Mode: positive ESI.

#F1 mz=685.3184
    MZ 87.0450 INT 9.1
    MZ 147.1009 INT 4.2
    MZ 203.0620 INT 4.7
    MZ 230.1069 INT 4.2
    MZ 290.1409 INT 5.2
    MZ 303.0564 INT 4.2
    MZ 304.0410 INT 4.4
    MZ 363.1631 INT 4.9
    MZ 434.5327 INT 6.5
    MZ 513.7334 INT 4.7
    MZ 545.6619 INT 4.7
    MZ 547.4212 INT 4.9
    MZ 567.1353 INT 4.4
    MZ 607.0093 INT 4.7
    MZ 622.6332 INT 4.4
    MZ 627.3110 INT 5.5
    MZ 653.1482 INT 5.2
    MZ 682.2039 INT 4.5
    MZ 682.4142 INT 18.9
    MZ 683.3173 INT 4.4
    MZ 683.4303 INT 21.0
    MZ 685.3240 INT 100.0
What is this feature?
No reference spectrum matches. No confident formula. RT 3.1 min.

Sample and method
Organism: Homo sapiens
Mass spectrometer: maXis impact HD
Preparation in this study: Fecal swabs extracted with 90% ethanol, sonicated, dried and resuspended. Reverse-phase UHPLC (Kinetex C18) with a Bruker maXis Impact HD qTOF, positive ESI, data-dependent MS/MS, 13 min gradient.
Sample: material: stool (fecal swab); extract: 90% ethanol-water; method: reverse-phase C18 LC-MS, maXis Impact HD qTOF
Dataset: American Gut Phase 1 - Metabolomics
Repository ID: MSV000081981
